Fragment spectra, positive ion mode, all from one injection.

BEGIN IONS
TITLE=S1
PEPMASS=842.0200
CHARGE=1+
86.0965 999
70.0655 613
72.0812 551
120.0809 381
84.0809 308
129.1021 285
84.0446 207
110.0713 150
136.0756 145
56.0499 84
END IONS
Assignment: Not annotated. tR 132 s.

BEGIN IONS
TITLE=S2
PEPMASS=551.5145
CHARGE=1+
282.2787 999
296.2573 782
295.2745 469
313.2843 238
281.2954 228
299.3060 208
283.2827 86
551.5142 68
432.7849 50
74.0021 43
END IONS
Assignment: Best ion formula, uncertain: C34H67N2O3+. (p = 0.84). tR 191 s.
Peak formulas, by exact mass: 551.5142 precursor | 313.2843 C18H37N2O2+ | 299.3060 C18H39N2O+ | 296.2573 C18H34NO2+ | 295.2745 C18H35N2O+ | 282.2787 C18H36NO+ | 281.2954 C18H37N2+

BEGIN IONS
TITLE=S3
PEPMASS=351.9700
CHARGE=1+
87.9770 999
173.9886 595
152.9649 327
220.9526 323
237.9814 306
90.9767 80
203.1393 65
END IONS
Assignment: Reads as inorganic or metal-containing ion. (p = 0.80). tR 342 s.

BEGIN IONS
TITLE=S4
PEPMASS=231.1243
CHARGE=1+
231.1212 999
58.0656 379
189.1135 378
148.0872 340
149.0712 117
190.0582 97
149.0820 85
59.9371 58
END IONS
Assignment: Mass differences fit C2H2O to 189.1135. Formula candidates: C12H15N4O+, score 0.85. The first would be C12H14N4O as [M+H]+. Assuming C12H15N4O+: fragments: 189.1135 C10H13N4+, 149.0820 C7H9N4+, 149.0712 C8H9N2O+, 148.0872 C8H10N3+, 58.0656 C3H8N+. tR 345 s.

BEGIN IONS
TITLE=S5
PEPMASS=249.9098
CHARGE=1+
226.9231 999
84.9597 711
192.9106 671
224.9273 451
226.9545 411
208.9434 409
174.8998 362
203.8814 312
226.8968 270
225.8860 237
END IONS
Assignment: Reads as inorganic or metal-containing ion. (p = 0.80). tR 401 s.

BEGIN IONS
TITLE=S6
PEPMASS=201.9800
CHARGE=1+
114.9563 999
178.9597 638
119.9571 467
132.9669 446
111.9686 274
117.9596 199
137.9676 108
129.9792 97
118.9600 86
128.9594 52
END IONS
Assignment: Reads as inorganic or metal-containing ion. (p = 0.80). tR 360 s.

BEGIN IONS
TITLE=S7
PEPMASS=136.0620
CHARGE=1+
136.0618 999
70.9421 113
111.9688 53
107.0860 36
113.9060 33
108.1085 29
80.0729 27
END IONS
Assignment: Best ion formula, uncertain: C5H6N5+. tR 218 s.

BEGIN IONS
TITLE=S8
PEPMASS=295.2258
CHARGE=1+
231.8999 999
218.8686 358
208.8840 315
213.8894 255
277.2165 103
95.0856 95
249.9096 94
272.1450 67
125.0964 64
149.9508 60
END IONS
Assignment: Reads as inorganic or metal-containing ion. (p = 0.80). tR 135 s.

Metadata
Acquired on: Q Exactive
Run type: blank
Title: ABX 3D Mouse Plates 22-28
